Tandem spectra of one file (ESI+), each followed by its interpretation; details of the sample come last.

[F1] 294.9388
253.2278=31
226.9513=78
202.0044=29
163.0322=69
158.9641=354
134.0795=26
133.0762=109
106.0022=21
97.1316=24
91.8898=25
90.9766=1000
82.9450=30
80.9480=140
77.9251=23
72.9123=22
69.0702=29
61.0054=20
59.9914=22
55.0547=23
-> Likely inorganic or metal-containing ion. Confidence 0.80. Elutes at 5.0 min.

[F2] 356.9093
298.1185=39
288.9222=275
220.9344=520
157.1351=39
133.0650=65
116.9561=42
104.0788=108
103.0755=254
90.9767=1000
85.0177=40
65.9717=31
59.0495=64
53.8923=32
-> Small ions: 103.0755 C5H11O2+, 59.0495 C3H7O+. Elutes at 4.9 min.

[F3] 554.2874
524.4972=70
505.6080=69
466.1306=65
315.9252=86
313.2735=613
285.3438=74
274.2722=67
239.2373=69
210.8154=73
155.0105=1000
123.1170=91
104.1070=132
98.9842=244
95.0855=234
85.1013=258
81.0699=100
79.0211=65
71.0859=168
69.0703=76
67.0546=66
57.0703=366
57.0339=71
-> Small ions: 123.1170 C9H15+, 104.1070 C5H14NO+, 95.0855 C7H11+, 85.1013 C6H13+, 81.0699 C6H9+, 71.0859 C5H11+, 69.0703 C5H9+, 57.0703 C4H9+. Formula candidates: C28H45NO8P+ (score 0.32, explains 80%). Elutes at 5.3 min.

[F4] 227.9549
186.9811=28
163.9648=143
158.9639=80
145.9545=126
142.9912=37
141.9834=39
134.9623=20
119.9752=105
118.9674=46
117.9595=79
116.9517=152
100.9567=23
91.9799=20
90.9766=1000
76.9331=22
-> Likely inorganic or metal-containing ion. Confidence 0.80. Elutes at 8.3 min.

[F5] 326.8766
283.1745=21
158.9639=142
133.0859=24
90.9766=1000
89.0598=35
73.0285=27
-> Likely inorganic or metal-containing ion. Confidence 0.80. Elutes at 7.3 min.

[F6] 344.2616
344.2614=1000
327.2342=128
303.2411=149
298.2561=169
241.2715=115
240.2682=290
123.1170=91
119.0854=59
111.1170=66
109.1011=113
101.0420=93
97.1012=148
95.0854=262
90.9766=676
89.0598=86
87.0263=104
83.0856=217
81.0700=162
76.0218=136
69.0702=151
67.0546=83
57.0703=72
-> Mass differences fit NH3 to 327.2342, CH2O2 to 298.2561. Fragment formulas: 240.2682 C16H34N+, 95.0854 C7H11+. Likely formula C19H37NO2S ([M+H]+, ion C19H38NO2S+). Class: Carboxylic acids and derivatives. Confidence 0.82. Elutes at 6.0 min.
Chance of each structure for C19H37NO2S [M+H]+: CCCCCCCCCCCCCCCC1NC(C(=O)O)CS1 (in silico) (0.21); not listed (0.79)

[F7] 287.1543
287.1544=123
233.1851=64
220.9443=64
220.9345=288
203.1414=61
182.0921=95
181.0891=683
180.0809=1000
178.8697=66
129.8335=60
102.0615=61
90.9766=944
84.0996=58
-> Likely formula C20H18N2 ([M+H]+, ion C20H19N2+). Confidence 0.86. Elutes at 5.9 min.

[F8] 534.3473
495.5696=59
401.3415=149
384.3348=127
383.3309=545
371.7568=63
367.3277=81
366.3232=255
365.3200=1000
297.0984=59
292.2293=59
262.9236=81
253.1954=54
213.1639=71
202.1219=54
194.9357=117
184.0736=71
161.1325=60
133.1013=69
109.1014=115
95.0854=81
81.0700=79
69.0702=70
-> Small ions: 161.1325 C12H17+, 133.1013 C10H13+, 109.1014 C8H13+, 95.0854 C7H11+, 81.0700 C6H9+, 69.0702 C5H9+. Elutes at 4.5 min.

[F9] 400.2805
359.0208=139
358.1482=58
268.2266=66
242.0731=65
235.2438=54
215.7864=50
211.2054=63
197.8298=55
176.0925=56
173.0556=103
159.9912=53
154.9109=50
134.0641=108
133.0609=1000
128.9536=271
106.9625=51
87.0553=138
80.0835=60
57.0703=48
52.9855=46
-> Small ions: 173.0556 C6H9N2O4+, 87.0553 C3H7N2O+. Formula candidates: C20H38N3O5+ (score 0.15, explains 39%). Elutes at 5.0 min.

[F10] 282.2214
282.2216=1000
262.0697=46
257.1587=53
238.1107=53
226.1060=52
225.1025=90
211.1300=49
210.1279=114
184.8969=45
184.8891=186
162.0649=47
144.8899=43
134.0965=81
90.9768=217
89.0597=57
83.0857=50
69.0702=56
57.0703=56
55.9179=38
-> Best ion formula, uncertain: C20H28N+. This spectrum alone may not be enough to confirm it. Elutes at 6.8 min.

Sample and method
Source: Mus sp.
Mass spectrometer: Q Exactive
Material: small intestine lumen contents
Title: Mice GI lumen contents
Tags: Metabolomics, Mice, Mice GI contents
Repository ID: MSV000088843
